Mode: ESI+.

dict(Id=1, Ce=27.5, PrecursorMz=524.1954, productMz=np.array([79.0551, 91.0549, 103.0547, 105.0704, 106.0418, 107.0497, 118.0416, 121.0651, 124.0522, 133.0650, 149.0599, 150.0679, 165.0914, 177.0548, 181.0861, 193.0862, 209.0810, 223.0423]), y=np.array([71, 109, 77, 190, 109, 58, 193, 154, 79, 264, 206, 97, 129, 138, 125, 999, 708, 76]), ion=["C6H7+", "C7H7+", "C8H7+", "C8H9+", "C7H6O+•", "C7H7O+", "C8H6O+•", "C8H9O+", "", "C9H9O+", "C9H9O2+", "", "C10H13O2+", "C10H9O3+", "C10H13O3+", "C11H13O3+", "C11H13O4+", ""])
Interpretation: Best ion formula, uncertain: C25H34NO9S+.

dict(Id=2, Ce=27.5, PrecursorMz=523.3996, productMz=np.array([57.0708, 67.0551, 71.0864, 79.0551, 81.0342, 81.0706, 83.0863, 91.0550, 93.0706, 95.0497, 95.0862, 105.0704, 109.1016, 119.0858, 193.1225, 267.1590, 313.2739, 505.3951]), y=np.array([486, 584, 430, 283, 999, 544, 359, 332, 244, 253, 374, 296, 370, 239, 503, 729, 975, 479]), ion=["C4H9+", "C5H7+", "C5H11+", "C6H7+", "C5H5O+", "C6H9+", "C6H11+", "C7H7+", "C7H9+", "C6H7O+", "C7H11+", "C8H9+", "C8H13+", "C9H11+", "C12H17O2+", "C15H23O4+", "C19H37O3+", ""])
Interpretation: C31H55O6+; most likely C31H54O6 as [M+H]+. No structure assigned.

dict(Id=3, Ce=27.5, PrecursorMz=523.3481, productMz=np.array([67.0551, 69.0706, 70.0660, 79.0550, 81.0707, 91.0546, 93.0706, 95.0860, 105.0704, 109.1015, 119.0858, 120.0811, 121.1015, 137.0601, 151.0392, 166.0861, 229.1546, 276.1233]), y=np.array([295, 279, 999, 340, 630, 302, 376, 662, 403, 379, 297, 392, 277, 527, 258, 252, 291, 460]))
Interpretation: Small ions: 137.0601 C8H9O2+, 121.1015 C9H13+, 120.0811 C8H10N+, 119.0858 C9H11+, 109.1015 C8H13+, 105.0704 C8H9+, 95.0860 C7H11+, 91.0546 C7H7+. Commonly read as 120.0811 (phenylalanine immonium), 91.0546 (benzyl or tropylium), though other structures fit. No formula scored well. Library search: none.

dict(Id=4, Ce=27.5, PrecursorMz=523.2541, productMz=np.array([55.0551, 67.0551, 69.0343, 81.0342, 81.0706, 85.0290, 87.0083, 93.0705, 95.0861, 97.0290, 97.0653, 99.0446, 109.0288, 127.0392, 159.0290, 257.1901, 373.1649, 523.2523]), y=np.array([46, 237, 59, 59, 25, 72, 39, 53, 999, 35, 26, 23, 49, 67, 26, 89, 29, 58]), ion=["C4H7+", "C5H7+", "C4H5O+", "C5H5O+", "", "C4H5O2+", "", "C7H9+", "C7H11+", "", "", "", "C6H5O2+", "C6H7O3+", "", "C18H25O+", "", "precursor"])
Interpretation: Best ion formula, uncertain: C27H39O10+.

dict(Id=5, Ce=27.5, PrecursorMz=519.1137, productMz=np.array([91.0547, 119.0494, 145.0284, 149.0234, 153.0183, 169.0653, 197.0607, 215.0704, 243.0650, 253.0494, 271.0601, 272.0631]), y=np.array([14, 10, 10, 25, 52, 10, 10, 56, 33, 21, 999, 20]), ion=["", "", "", "", "C7H5O4+", "", "", "C13H11O3+", "", "", "C15H11O5+", ""])
Interpretation: [M+H]+ of C24H22O13; probably O=C(O)CC(=O)OCC1OC(Oc2cc(O)c3c(=O)cc(-c4ccc(O)cc4)oc3c2)C(O)C(O)C1O or a near isomer.

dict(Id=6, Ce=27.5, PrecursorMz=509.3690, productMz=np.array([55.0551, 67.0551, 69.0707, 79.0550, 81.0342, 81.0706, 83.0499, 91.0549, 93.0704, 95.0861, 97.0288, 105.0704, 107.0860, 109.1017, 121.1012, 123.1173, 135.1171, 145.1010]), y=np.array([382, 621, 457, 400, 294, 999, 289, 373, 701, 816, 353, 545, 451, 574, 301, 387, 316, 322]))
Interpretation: Small ions: 135.1171 C10H15+, 123.1173 C9H15+, 121.1012 C9H13+, 109.1017 C8H13+, 107.0860 C8H11+, 105.0704 C8H9+, 97.0288 C5H5O2+, 95.0861 C7H11+, 93.0704 C7H9+, 91.0549 C7H7+. Commonly read as 91.0549 (benzyl or tropylium), though other structures fit. No formula scored well. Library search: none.

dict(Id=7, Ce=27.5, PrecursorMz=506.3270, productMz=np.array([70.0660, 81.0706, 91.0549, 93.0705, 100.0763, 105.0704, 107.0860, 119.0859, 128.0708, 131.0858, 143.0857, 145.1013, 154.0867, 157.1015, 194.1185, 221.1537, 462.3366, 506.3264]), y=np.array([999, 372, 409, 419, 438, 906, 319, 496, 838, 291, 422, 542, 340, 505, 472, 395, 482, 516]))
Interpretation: Small ions: 157.1015 C12H13+, 154.0867 C8H12NO2+, 145.1013 C11H13+, 143.0857 C11H11+, 131.0858 C10H11+, 128.0708 C6H10NO2+, 119.0859 C9H11+, 107.0860 C8H11+, 105.0704 C8H9+, 100.0763 C5H10NO+, 93.0705 C7H9+, 91.0549 C7H7+. Commonly read as 91.0549 (benzyl or tropylium), though other structures fit. No formula scored well. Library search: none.

dict(Id=8, Ce=27.5, PrecursorMz=503.2772, productMz=np.array([55.0551, 67.0551, 81.0707, 93.0705, 95.0862, 98.9847, 105.0704, 107.0859, 109.0651, 109.1016, 119.0857, 123.0808, 135.0808, 145.1016, 179.1432, 331.2632, 405.3012, 503.2772]), y=np.array([205, 420, 399, 215, 264, 803, 255, 210, 230, 197, 195, 335, 271, 199, 519, 999, 538, 272]), ion=["C4H7+", "C5H7+", "C6H9+", "C7H9+", "C7H11+", "H4O4P+", "C8H9+", "C8H11+", "C7H9O+", "C8H13+", "C9H11+", "C8H11O+", "C9H11O+", "C11H13+", "C12H19O+", "C22H35O2+", "C25H41O4+", "precursor"])
Interpretation: Best ion formula, uncertain: C25H44O8P+.

dict(Id=9, Ce=27.5, PrecursorMz=500.4101, productMz=np.array([58.0661, 69.0708, 81.0707, 95.0861, 100.0762, 107.0861, 109.1016, 119.0860, 121.1015, 123.1172, 135.1173, 145.1014, 147.1171, 159.1170, 161.1327, 215.1798, 441.3724, 500.4102]), y=np.array([230, 107, 70, 122, 53, 75, 130, 75, 72, 56, 56, 60, 59, 61, 87, 91, 74, 999]), ion=["C3H8N+", "C5H9+", "C6H9+", "C7H11+", "C5H10NO+", "C8H11+", "C8H13+", "C9H11+", "C9H13+", "C9H15+", "C10H15+", "C11H13+", "C11H15+", "C12H15+", "C12H17+", "C16H23+", "", "precursor"])
Interpretation: C32H54NO3+; most likely C32H53NO3 as [M+H]+. No structure assigned. Likely class: Prenol lipids.

dict(Id=10, Ce=27.5, PrecursorMz=500.2339, productMz=np.array([72.0452, 81.0342, 90.0556, 98.0242, 109.0290, 116.0346, 124.0759, 127.0392, 137.0599, 142.0865, 184.0972, 202.1076, 220.1184, 234.0973, 262.1288, 328.1393, 346.1496, 364.1609]), y=np.array([211, 158, 385, 164, 284, 198, 260, 191, 382, 188, 324, 999, 267, 131, 196, 705, 168, 384]), ion=["C3H6NO+", "C5H5O+", "C3H8NO2+", "C4H4NO2+", "C6H5O2+", "C4H6NO3+", "C7H10NO+", "C6H7O3+", "C8H9O2+", "C7H12NO2+", "C9H14NO3+", "C9H16NO4+", "C9H18NO5+", "C9H16NO6+", "C11H20NO6+", "", "", "C15H26NO9+"])
Interpretation: C20H38NO13+; most likely C20H37NO13 as [M+H]+. No structure assigned.

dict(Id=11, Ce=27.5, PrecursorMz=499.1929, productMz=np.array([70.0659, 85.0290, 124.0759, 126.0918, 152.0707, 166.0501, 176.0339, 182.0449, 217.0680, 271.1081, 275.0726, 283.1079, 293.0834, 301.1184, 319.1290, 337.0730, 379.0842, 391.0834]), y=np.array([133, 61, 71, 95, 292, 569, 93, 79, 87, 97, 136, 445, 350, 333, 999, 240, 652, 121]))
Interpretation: Small ions: 152.0707 C8H10NO2+, 126.0918 C7H12NO+, 124.0759 C7H10NO+, 85.0290 C4H5O2+. No formula scored well. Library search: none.

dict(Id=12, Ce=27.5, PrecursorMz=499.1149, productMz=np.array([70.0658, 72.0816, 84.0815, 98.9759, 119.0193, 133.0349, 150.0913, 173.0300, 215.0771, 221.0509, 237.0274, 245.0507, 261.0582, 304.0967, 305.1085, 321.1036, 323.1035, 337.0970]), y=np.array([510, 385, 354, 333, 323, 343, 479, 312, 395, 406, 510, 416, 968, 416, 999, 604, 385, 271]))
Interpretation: Small ions: 150.0913 C9H12NO+, 84.0815 C5H10N+. Commonly read as 84.0815 (lysine or pipecolate immonium), though other structures fit. Formula candidates: C22H24N2NaO8S+ (73% of fragment height). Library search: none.

dict(Id=13, Ce=27.5, PrecursorMz=497.1993, productMz=np.array([67.0552, 70.0660, 70.9517, 107.0861, 146.0601, 147.0440, 150.0559, 245.0647, 249.1470, 271.0433, 289.0526, 317.1137, 335.1243, 393.1865, 411.1988, 453.2095, 479.1934, 497.1997]), y=np.array([13, 21, 14, 14, 12, 14, 16, 22, 36, 17, 40, 13, 27, 13, 89, 236, 14, 999]), ion=["C5H7+", "", "", "C8H11+", "", "C9H7O2+", "", "C8H14NaO7+", "C13H22NaO3+", "C9H12NaO8+", "", "", "", "", "", "C21H34NaO9+", "", "precursor"])
Interpretation: C22H34NaO11+; most likely C22H34O11 as [M+Na]+. No structure assigned.

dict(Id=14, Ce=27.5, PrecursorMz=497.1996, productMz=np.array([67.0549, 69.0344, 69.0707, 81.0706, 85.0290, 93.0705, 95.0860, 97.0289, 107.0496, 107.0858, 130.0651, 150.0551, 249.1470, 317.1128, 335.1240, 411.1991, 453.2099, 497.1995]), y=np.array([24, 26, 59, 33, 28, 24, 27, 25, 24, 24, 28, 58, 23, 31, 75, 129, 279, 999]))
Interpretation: Neutral losses: CO2 to 453.2099, C3H2O3 to 411.1991. Small ions: 150.0551 C8H8NO2+, 130.0651 C9H8N+, 107.0858 C8H11+, 107.0496 C7H7O+, 97.0289 C5H5O2+, 95.0860 C7H11+, 93.0705 C7H9+, 85.0290 C4H5O2+, 67.0549 C5H7+. No formula scored well. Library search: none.

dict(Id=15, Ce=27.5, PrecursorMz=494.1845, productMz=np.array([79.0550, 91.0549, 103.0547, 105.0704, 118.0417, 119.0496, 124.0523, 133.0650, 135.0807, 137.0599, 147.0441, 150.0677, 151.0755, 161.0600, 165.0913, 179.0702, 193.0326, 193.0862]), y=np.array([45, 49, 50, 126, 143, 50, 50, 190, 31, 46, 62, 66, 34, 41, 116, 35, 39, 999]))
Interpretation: Formula candidates: C24H32NO8S+ (93% of fragment height). Under C24H32NO8S+: assigned ions: 193.0862 C11H13O3+, 165.0913 C10H13O2+, 161.0600 C10H9O2+, 147.0441 C9H7O2+, 137.0599 C8H9O2+, 133.0650 C9H9O+, 119.0496 C8H7O+, 105.0704 C8H9+, 103.0547 C8H7+, 91.0549 C7H7+, 79.0550 C6H7+. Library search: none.

dict(Id=16, Ce=27.5, PrecursorMz=486.2270, productMz=np.array([58.9959, 67.0551, 70.0660, 76.0223, 81.0707, 84.0452, 93.0704, 95.0862, 109.1016, 116.0169, 119.0859, 144.0116, 151.1483, 161.1326, 162.0222, 179.0488, 179.1432, 233.0595]), y=np.array([209, 414, 488, 744, 337, 237, 158, 503, 304, 236, 157, 145, 205, 137, 445, 999, 328, 164]), ion=["C2H3S+", "C5H7+", "C4H8N+", "C2H6NS+", "C6H9+", "C4H6NO+", "C7H9+", "C7H11+", "C8H13+", "C4H6NOS+", "C9H11+", "C5H6NO2S+", "C11H19+", "C12H17+", "C5H8NO3S+", "", "C12H19O+", ""])
Interpretation: C22H36N3O7S+; most likely C22H35N3O7S as [M+H]+. No structure assigned. Likely class: Carboxylic acids and derivatives.
Possible structures for C22H35N3O7S [M+H]+ (probability): CCCCCCCC=CC=CC(=O)NC(CCC(=O)NC(CS)C(=O)NCC(=O)O)C(=O)O (in silico) 11%; CCCCCC=CC=CC(CC=O)SCC(NC(=O)CCC(N)C(=O)O)C(=O)NCC(=O)O (in silico) 3%; other 86%

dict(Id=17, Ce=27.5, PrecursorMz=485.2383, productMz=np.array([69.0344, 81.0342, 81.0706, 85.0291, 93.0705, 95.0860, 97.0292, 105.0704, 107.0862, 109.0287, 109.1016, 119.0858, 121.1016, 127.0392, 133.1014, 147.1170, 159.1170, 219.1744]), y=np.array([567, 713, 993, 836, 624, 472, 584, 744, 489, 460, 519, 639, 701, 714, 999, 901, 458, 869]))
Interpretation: Small ions: 159.1170 C12H15+, 147.1170 C11H15+, 133.1014 C10H13+, 127.0392 C6H7O3+, 121.1016 C9H13+, 119.0858 C9H11+, 109.1016 C8H13+, 109.0287 C6H5O2+, 107.0862 C8H11+, 105.0704 C8H9+, 95.0860 C7H11+, 93.0705 C7H9+, 85.0291 C4H5O2+. No formula scored well. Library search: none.

dict(Id=18, Ce=27.5, PrecursorMz=485.2384, productMz=np.array([69.0343, 81.0342, 81.0706, 85.0291, 87.0084, 93.0705, 95.0861, 97.0289, 105.0704, 107.0859, 109.0288, 109.1017, 123.1171, 127.0393, 133.1014, 147.1169, 151.1118, 219.1747]), y=np.array([387, 434, 999, 639, 282, 526, 515, 395, 299, 318, 365, 280, 708, 519, 361, 339, 532, 568]), ion=["C4H5O+", "C5H5O+", "C6H9+", "C4H5O2+", "C3H3O3+", "C7H9+", "C7H11+", "C5H5O2+", "C8H9+", "C8H11+", "C6H5O2+", "C8H13+", "C9H15+", "C6H7O3+", "C10H13+", "C11H15+", "C10H15O+", "C15H23O+"])
Interpretation: Best ion formula, uncertain: C24H37O10+.

dict(Id=19, Ce=27.5, PrecursorMz=481.3524, productMz=np.array([55.0552, 57.0708, 67.0551, 69.0707, 71.0864, 81.0706, 83.0499, 83.0862, 95.0862, 97.1016, 111.0445, 125.0235, 125.0601, 139.0387, 153.0547, 199.0602, 463.3423, 481.3508]), y=np.array([240, 218, 168, 434, 139, 243, 149, 259, 207, 158, 169, 138, 169, 145, 999, 916, 441, 301]), ion=["C4H7+", "C4H9+", "C5H7+", "C5H9+", "C5H11+", "C6H9+", "C5H7O+", "C6H11+", "C7H11+", "C7H13+", "C6H7O2+", "C6H5O3+", "C7H9O2+", "C7H7O3+", "C8H9O3+", "C9H11O5+", "C28H47O5+", "precursor"])
Interpretation: C28H49O6+; most likely C28H48O6 as [M+H]+. No structure assigned.

dict(Id=20, Ce=27.5, PrecursorMz=479.3733, productMz=np.array([55.0552, 57.0707, 67.0552, 69.0707, 71.0500, 71.0864, 81.0706, 83.0862, 95.0861, 97.1018, 109.0653, 109.1016, 111.1172, 123.1171, 125.0601, 127.0394, 137.0599, 167.0706]), y=np.array([403, 299, 303, 637, 225, 193, 902, 452, 639, 343, 172, 380, 249, 271, 933, 285, 999, 582]), ion=["C4H7+", "C4H9+", "C5H7+", "C5H9+", "C4H7O+", "C5H11+", "C6H9+", "C6H11+", "C7H11+", "C7H13+", "C7H9O+", "C8H13+", "C8H15+", "C9H15+", "C7H9O2+", "C6H7O3+", "C8H9O2+", "C9H11O3+"])
Interpretation: C29H51O5+; most likely C29H50O5 as [M+H]+. No structure assigned.

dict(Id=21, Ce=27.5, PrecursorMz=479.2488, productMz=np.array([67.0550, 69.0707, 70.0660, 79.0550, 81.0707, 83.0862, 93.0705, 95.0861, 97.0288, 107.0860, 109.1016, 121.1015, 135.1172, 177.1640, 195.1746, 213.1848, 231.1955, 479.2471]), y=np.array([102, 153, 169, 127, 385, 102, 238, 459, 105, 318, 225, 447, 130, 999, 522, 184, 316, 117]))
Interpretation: Small ions: 135.1172 C10H15+, 121.1015 C9H13+, 109.1016 C8H13+, 107.0860 C8H11+, 97.0288 C5H5O2+, 95.0861 C7H11+, 93.0705 C7H9+, 83.0862 C6H11+. No formula scored well. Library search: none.

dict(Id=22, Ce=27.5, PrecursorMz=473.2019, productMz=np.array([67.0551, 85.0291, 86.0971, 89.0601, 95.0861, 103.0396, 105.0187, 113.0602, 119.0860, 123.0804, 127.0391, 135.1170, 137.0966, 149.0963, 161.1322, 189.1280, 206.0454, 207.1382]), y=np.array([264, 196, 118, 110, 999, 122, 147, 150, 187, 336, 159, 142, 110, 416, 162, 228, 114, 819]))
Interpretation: Neutral losses: C12H20O10 to 149.0963. Small ions: 149.0963 C10H13O+, 137.0966 C9H13O+, 135.1170 C10H15+, 127.0391 C6H7O3+, 123.0804 C8H11O+, 119.0860 C9H11+, 113.0602 C6H9O2+, 105.0187 C3H5O4+, 103.0396 C4H7O3+, 95.0861 C7H11+, 89.0601 C4H9O2+, 86.0971 C5H12N+, 85.0291 C4H5O2+. No formula scored well. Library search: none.

dict(Id=23, Ce=27.5, PrecursorMz=473.1293, productMz=np.array([69.0343, 70.0659, 72.0815, 81.0343, 85.0291, 95.0497, 97.0288, 99.0445, 109.0289, 124.0396, 147.0438, 149.0964, 151.0392, 161.0235, 179.0340, 180.0372, 207.1377, 268.0818]), y=np.array([16, 27, 12, 18, 26, 16, 12, 12, 18, 15, 13, 17, 23, 52, 999, 13, 14, 13]), ion=["", "", "", "", "", "", "", "", "", "", "", "", "", "C9H5O3+", "C9H7O4+", "", "", ""])
Interpretation: Tentatively O=c1ccc2cc(OC3OC(COC4OCC(O)(CO)C4O)C(O)C(O)C3O)c(O)cc2o1 or a related isomer (C20H24O13, [M+H]+).
Possible structures for C20H24O13 [M+H]+ (probability): O=c1ccc2cc(OC3OC(COC4OCC(O)(CO)C4O)C(O)C(O)C3O)c(O)cc2o1 9%; O=c1ccc2cc(O)c(OC3OC(COC4OCC(O)(CO)C4O)C(O)C(O)C3O)cc2o1 5%; other 86%

dict(Id=24, Ce=27.5, PrecursorMz=469.2437, productMz=np.array([69.0344, 79.0550, 81.0342, 81.0706, 85.0291, 93.0705, 95.0861, 97.0289, 105.0704, 107.0860, 109.1017, 119.0859, 133.1012, 145.1013, 147.1169, 149.1327, 161.1326, 203.1796]), y=np.array([321, 254, 255, 406, 374, 391, 383, 346, 654, 325, 301, 414, 304, 271, 999, 438, 254, 490]), ion=["C4H5O+", "C6H7+", "C5H5O+", "C6H9+", "C4H5O2+", "C7H9+", "C7H11+", "C5H5O2+", "C8H9+", "C8H11+", "C8H13+", "C9H11+", "C10H13+", "C11H13+", "C11H15+", "C11H17+", "C12H17+", "C15H23+"])
Interpretation: Best ion formula, uncertain: C24H37O9+.

dict(Id=25, Ce=27.5, PrecursorMz=469.1819, productMz=np.array([69.0344, 72.0816, 85.0291, 178.0864, 188.0712, 202.0862, 205.0980, 206.0815, 219.1128, 229.0975, 230.0817, 244.0979, 247.1082, 265.1184, 289.1183, 307.1290, 451.1705, 469.1814]), y=np.array([21, 22, 22, 139, 21, 42, 27, 30, 39, 34, 32, 25, 116, 110, 138, 999, 65, 31]), ion=["", "", "", "C10H12NO2+", "", "C12H12NO2+", "", "", "", "", "", "", "C13H15N2O3+", "C13H17N2O4+", "C15H17N2O4+", "C15H19N2O5+", "", "precursor"])
Interpretation: C21H29N2O10+; most likely C21H28N2O10 as [M+H]+. No structure assigned.

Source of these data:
Species named by the depositors: Pterocarpus macrocarpus
Acquired on: Q Exactive
Data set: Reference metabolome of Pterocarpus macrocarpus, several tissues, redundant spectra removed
